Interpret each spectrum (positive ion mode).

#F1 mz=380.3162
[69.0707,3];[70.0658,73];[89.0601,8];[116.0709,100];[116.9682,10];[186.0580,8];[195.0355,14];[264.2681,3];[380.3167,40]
Tentatively the lipid FA 18:2 amide of valine (C23H41NO3, [M+H]+). (p = 0.58). It comes off at 5.4 min.
Peak formulas, by exact mass: 70.0658 C4H8N+ | 116.0709 C5H10NO2+ | 380.3167 precursor

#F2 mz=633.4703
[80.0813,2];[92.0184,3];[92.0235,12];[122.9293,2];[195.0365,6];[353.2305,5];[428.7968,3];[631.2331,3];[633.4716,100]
Best ion formula, uncertain: C36H66NaO7+. Another ion of the same compound would help confirm this. It comes off at 5.8 min.

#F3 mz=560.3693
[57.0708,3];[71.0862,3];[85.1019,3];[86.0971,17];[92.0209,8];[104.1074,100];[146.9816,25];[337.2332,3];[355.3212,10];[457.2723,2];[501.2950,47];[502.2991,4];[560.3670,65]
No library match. No formula scored well. Fragments with one fitting formula: 104.1074 C5H14NO+, 86.0971 C5H12N+. It comes off at 5.4 min.

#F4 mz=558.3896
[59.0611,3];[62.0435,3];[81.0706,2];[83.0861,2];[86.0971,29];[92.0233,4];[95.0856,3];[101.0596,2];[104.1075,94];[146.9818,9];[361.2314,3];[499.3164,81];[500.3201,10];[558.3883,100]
Likely formula C28H58NO6P ([M+Na]+, ion C28H58NNaO6P+). (p = 0.97). It comes off at 5.7 min.
Peak formulas, by exact mass: 86.0971 C5H12N+ | 104.1075 C5H14NO+ | 146.9818 C2H5NaO4P+ | 499.3164 C25H49NaO6P+ | 558.3883 precursor

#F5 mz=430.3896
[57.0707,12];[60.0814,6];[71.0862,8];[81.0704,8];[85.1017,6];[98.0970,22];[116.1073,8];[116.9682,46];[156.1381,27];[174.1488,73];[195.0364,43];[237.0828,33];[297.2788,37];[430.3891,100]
Likely formula C25H51NO4 ([M+H]+, ion C25H52NO4+). It comes off at 5.5 min.

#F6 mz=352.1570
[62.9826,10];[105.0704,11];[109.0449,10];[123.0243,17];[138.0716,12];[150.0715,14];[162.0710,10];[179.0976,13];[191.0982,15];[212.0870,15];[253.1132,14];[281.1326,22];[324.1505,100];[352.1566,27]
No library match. No formula scored well. Fragments with one fitting formula: 105.0704 C8H9+. It comes off at 5.7 min.

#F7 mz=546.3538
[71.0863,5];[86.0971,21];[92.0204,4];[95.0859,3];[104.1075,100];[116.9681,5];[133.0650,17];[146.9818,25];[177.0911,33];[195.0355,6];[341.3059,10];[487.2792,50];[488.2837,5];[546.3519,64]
Tentatively the lipid LPC 18:0 (C26H54NO7P, [M+Na]+). (p = 0.60). It comes off at 5.7 min.
Peak formulas, by exact mass: 71.0863 C5H11+ | 86.0971 C5H12N+ | 104.1075 C5H14NO+ | 133.0650 C9H9O+ | 146.9818 C2H5NaO4P+ | 177.0911 C11H13O2+ | 341.3059 C21H41O3+ | 546.3519 precursor

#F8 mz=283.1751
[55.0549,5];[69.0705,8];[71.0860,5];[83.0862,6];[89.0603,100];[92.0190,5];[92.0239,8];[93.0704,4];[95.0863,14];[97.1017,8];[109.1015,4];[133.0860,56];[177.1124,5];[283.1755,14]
[M+H]+ of C12H26O7; probably Hexaethylene glycol, OCCOCCOCCOCCOCCOCCO or a near isomer. Class: Organooxygen compounds. (p = 0.88). It comes off at 5.6 min.
Chance of each structure for C12H26O7 [M+H]+: Hexaethylene glycol, OCCOCCOCCOCCOCCOCCO, p=0.45 | other, p=0.55
Peak formulas, by exact mass: 55.0549 C4H7+ | 69.0705 C5H9+ | 71.0860 C5H11+ | 83.0862 C6H11+ | 89.0603 C4H9O2+ | 93.0704 C7H9+ | 95.0863 C7H11+ | 97.1017 C7H13+ | 109.1015 C8H13+ | 133.0860 C6H13O3+ | 177.1124 C8H17O4+ | 283.1755 precursor

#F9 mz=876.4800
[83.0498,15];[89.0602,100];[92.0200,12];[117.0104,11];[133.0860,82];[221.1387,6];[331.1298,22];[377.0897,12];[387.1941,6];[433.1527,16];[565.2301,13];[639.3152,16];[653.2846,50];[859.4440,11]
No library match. No formula scored well. Fragments with one fitting formula: 133.0860 C6H13O3+, 89.0602 C4H9O2+, 83.0498 C5H7O+. It comes off at 5.5 min.

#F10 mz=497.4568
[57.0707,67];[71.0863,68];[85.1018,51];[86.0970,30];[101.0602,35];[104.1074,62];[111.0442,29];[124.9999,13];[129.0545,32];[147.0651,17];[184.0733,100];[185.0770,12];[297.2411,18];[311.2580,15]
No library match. No formula scored well. Fragments with one fitting formula: 111.0442 C6H7O2+, 104.1074 C5H14NO+, 101.0602 C5H9O2+, 86.0970 C5H12N+, 85.1018 C6H13+. It comes off at 5.5 min.

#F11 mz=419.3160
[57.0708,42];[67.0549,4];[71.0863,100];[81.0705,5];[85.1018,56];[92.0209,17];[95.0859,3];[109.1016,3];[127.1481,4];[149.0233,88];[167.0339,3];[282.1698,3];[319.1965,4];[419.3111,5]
Likely formula C26H42O4 ([M+H]+, ion C26H43O4+). (p = 0.97). It comes off at 5.8 min.
Chance of each structure for C26H42O4 [M+H]+: Diisononyl phthalate, CC(C)CCCCCCOC(=O)c1ccccc1C(=O)OCCCCCCC(C)C, p=0.30 | Bis(3,5,5-trimethylhexyl) phthalate, CC(CCOC(=O)c1ccccc1C(=O)OCCC(C)CC(C)(C)C)CC(C)(C)C, p=0.05 | bis(2,4-dimethylheptyl) benzene-1,2-dicarboxylate, CCCC(C)CC(C)COC(=O)c1ccccc1C(=O)OCC(C)CC(C)CCC, p=0.03 | other, p=0.62
Peak formulas, by exact mass: 57.0708 C4H9+ | 67.0549 C5H7+ | 71.0863 C5H11+ | 81.0705 C6H9+ | 85.1018 C6H13+ | 127.1481 C9H19+ | 149.0233 C8H5O3+

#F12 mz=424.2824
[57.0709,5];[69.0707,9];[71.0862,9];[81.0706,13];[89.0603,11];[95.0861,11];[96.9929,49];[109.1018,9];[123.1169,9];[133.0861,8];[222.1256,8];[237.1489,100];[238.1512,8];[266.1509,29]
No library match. No formula scored well. Fragments with one fitting formula: 133.0861 C6H13O3+, 123.1169 C9H15+, 109.1018 C8H13+, 95.0861 C7H11+, 89.0603 C4H9O2+, 81.0706 C6H9+, 71.0862 C5H11+. It comes off at 5.7 min.

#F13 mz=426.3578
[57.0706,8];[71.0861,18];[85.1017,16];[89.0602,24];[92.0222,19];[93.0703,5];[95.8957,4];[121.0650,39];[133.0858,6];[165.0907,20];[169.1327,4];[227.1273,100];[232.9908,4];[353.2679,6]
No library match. No formula scored well. Fragments with one fitting formula: 121.0650 C8H9O+, 89.0602 C4H9O2+, 85.1017 C6H13+, 71.0861 C5H11+. It comes off at 5.6 min.

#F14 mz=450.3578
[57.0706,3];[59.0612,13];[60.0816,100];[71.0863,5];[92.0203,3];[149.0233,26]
Best ion formula, uncertain: C27H48NO4+. This scan alone may not settle the call. (p = 0.73). It comes off at 5.4 min.
Peak formulas, by exact mass: 71.0863 C5H11+ | 149.0233 C8H5O3+

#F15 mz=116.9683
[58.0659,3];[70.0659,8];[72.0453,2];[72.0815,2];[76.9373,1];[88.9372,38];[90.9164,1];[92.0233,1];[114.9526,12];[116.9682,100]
Likely inorganic or metal-containing ion. (p = 0.80). It comes off at 5.5 min.

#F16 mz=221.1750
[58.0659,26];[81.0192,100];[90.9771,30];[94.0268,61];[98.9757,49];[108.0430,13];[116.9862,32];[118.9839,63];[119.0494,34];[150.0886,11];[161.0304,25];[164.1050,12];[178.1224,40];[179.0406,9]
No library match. No formula scored well. It comes off at 5.7 min.

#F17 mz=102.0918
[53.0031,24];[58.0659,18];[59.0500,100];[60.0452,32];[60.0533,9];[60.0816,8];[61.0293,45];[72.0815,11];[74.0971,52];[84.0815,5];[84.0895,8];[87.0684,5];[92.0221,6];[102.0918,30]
Best ion formula, uncertain: C5H12NO+. (p = 0.90). It comes off at 5.5 min.
Peak formulas, by exact mass: 58.0659 C3H8N+ | 59.0500 C3H7O+ | 60.0452 C2H6NO+ | 60.0816 C3H10N+ | 72.0815 C4H10N+ | 74.0971 C4H12N+ | 84.0815 C5H10N+ | 102.0918 precursor

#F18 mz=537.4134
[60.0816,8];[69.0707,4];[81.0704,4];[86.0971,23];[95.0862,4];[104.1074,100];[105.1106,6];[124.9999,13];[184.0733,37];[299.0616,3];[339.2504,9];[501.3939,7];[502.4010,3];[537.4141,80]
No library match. No formula scored well. Fragments with one fitting formula: 104.1074 C5H14NO+, 86.0971 C5H12N+. It comes off at 5.8 min.

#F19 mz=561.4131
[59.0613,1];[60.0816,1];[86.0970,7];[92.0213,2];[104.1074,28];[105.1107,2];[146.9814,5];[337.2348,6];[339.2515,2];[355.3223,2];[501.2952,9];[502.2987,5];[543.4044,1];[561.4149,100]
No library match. No formula scored well. Fragments with one fitting formula: 104.1074 C5H14NO+, 86.0970 C5H12N+. It comes off at 5.7 min.

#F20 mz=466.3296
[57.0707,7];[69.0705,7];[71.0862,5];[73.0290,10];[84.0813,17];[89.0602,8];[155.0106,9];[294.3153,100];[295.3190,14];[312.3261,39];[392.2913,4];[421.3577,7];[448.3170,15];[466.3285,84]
Ion formula C23H49NO6P+; adduct and structure open. It comes off at 5.7 min.

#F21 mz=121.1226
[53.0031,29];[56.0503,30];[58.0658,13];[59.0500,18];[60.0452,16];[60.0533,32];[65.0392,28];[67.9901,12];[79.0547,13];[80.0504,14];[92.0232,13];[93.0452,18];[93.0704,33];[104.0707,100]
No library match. No formula scored well. It comes off at 5.8 min.

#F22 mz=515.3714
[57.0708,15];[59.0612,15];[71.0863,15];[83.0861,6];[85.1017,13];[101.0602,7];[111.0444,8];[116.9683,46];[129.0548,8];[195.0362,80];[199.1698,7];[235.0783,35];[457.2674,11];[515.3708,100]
Best ion formula, uncertain: C30H52NaO5+. Another ion of the same compound would help confirm this. Some main peaks are unassigned, so the spectrum may be mixed. It comes off at 5.7 min.

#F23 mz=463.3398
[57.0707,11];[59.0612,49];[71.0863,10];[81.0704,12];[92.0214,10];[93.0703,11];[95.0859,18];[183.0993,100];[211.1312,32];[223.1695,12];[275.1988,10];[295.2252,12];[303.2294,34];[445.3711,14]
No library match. No formula scored well. Fragments with one fitting formula: 95.0859 C7H11+, 93.0703 C7H9+, 81.0704 C6H9+. It comes off at 5.7 min.

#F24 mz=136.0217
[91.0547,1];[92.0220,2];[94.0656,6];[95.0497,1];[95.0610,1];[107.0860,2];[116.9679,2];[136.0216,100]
Best ion formula, uncertain: C7H6NS+. This spectrum alone may not be enough to confirm it. It comes off at 5.4 min.

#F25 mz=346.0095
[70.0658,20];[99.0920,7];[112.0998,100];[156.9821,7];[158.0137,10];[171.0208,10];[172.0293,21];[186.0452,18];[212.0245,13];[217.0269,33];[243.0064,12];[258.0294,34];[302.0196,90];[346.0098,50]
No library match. No formula scored well. Mass differences fit CO2 to 302.0196. Fragments with one fitting formula: 99.0920 C5H11N2+, 70.0658 C4H8N+. It comes off at 5.7 min.

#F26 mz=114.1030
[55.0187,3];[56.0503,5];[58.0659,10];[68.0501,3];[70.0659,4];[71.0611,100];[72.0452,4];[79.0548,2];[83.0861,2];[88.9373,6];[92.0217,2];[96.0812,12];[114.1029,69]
Likely formula C5H11N3 ([M+H]+, ion C5H12N3+). (p = 0.73). It comes off at 5.8 min.
Peak formulas, by exact mass: 56.0503 C3H6N+ | 58.0659 C3H8N+ | 70.0659 C4H8N+ | 71.0611 C3H7N2+ | 114.1029 precursor

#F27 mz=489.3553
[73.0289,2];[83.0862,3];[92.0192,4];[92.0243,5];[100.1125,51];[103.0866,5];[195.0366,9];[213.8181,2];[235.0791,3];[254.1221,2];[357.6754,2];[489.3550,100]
Ion formula C28H50NaO5+; adduct and structure open. Another ion of the same compound would help confirm this. It comes off at 5.4 min.

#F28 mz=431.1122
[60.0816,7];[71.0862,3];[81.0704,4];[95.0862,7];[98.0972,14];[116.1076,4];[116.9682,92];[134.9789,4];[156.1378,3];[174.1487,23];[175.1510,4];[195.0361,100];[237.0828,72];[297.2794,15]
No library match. No formula scored well. Fragments with one fitting formula: 98.0972 C6H12N+, 95.0862 C7H11+. It comes off at 5.5 min.

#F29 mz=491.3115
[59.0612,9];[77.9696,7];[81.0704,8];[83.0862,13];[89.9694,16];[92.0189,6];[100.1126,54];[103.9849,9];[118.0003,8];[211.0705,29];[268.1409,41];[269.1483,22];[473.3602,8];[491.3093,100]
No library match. No formula scored well. Fragments with one fitting formula: 100.1126 C6H14N+, 83.0862 C6H11+, 81.0704 C6H9+. It comes off at 5.8 min.

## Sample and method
Mass spectrometer: Q-Exactive MS
Study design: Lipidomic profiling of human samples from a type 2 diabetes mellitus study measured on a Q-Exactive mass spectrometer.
Sample: run type: pooled QC
Title: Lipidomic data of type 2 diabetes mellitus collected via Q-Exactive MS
Tags: metabolomics
